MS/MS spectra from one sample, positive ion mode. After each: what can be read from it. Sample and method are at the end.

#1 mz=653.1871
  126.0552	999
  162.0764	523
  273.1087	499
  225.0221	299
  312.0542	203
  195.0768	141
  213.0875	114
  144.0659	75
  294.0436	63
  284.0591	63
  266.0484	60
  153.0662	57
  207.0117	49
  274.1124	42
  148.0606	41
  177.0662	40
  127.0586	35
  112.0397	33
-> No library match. No formula scored well. Fragments with one fitting formula: 144.0659 C6H10NO3+, 126.0552 C6H8NO2+. tR 38 s.

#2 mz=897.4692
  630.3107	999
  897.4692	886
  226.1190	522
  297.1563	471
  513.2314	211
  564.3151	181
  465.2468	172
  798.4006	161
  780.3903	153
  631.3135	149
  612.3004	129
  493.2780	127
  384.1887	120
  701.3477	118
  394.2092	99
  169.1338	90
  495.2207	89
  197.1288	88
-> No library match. No formula scored well. Fragments with one fitting formula: 169.1338 C9H17N2O+. tR 131 s.

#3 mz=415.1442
  312.0807	999 C16H14N3O2S+
  371.1544	756 C19H23N4O2S+ loss of CO2
  280.0544	249 C15H10N3OS+
  199.0869	239
  227.0820	229
  313.0840	113
  372.1574	107
  268.0908	106 C15H14N3S+
  188.0709	81 C11H10NO2+
  252.0595	64 C14H10N3S+
  253.0675	63 C16H13OS+
  284.0857	57 C15H14N3OS+
  157.0764	51 C10H9N2+
  253.0975	50
  356.0715	38
  297.0572	38
  195.0228	33
  279.1004	29
-> Tentative composition C20H23N4O4S+. Confidence 0.60. tR 195 s.

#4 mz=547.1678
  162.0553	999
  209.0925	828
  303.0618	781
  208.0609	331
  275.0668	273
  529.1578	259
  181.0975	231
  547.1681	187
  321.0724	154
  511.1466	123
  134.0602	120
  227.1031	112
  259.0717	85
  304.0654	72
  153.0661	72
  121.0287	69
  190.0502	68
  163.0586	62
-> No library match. Tentative formulas, best first: C27H28N2NaO9+, score 0.45. Precursor loses H2O to 529.1578, 2 H2O to 511.1466. Fragments with one fitting formula: 153.0661 C7H9N2O2+. tR 233 s.

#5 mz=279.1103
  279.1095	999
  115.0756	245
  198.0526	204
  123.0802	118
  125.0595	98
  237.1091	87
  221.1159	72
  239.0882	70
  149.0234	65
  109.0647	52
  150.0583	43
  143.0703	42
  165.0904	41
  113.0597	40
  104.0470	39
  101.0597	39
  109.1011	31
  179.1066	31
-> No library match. No formula scored well. Fragments with one fitting formula: 115.0756 C6H11O2+, 109.1011 C8H13+. tR 296 s.

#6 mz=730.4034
  145.0974	999 C6H13N2O2+
  100.0759	793 C5H10NO+
  339.2649	659 C19H35N2O3+
  332.1246	391 C16H18N3O5+
  142.0865	385 C7H12NO2+
  171.0767	250 C7H11N2O3+
  392.1458	227 C18H22N3O7+
  350.1356	117 C16H20N3O6+
  195.1746	98 C13H23O+
  357.2756	93 C19H37N2O4+
  340.2681	64
  374.1353	63 C18H20N3O6+
  205.0611	60 C10H9N2O3+
  321.2540	48 C19H33N2O2+
  206.0451	48
  333.1284	48
  128.0708	37
  127.0866	34
-> Tentatively Nocardimicin A, CCCCCCCCCC(OC(=O)C(CCCCN(O)C(C)=O)NC(=O)c1coc(-c2ccccc2O)n1)C(C)C(=O)NC1CCCCN(O)C1=O or a related isomer (C37H55N5O10, [M+H]+). Likely class: Carboxylic acids and derivatives. Confidence 0.52. tR 449 s.
Possible structures for C37H55N5O10 [M+H]+ (probability): Nocardimicin A, CCCCCCCCCC(OC(=O)C(CCCCN(O)C(C)=O)NC(=O)c1coc(-c2ccccc2O)n1)C(C)C(=O)NC1CCCCN(O)C1=O: 30%; none of these: 70%

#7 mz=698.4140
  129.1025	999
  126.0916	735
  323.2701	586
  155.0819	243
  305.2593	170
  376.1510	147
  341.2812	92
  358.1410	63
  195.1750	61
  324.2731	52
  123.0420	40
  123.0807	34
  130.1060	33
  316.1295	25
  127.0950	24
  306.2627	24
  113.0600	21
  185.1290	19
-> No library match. No formula scored well. Fragments with one fitting formula: 129.1025 C6H13N2O+, 126.0916 C7H12NO+. tR 452 s.

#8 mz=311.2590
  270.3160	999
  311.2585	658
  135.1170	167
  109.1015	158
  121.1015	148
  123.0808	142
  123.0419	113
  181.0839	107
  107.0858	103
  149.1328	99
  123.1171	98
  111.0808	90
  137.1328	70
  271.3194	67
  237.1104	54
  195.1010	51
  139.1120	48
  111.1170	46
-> Tentative composition C19H35O3+. tR 454 s.

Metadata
Species: Streptomyces sp.
Acquired on: Q Exactive
Sample: material: culture extract; method: C18 reversed phase, positive mode DDA, Q Exactive; extract: methanol; medium: ISP-2 agar; time: 14 days
Title: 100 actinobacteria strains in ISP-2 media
Keywords: Streptomyces, Natural Products, Actinobacteria
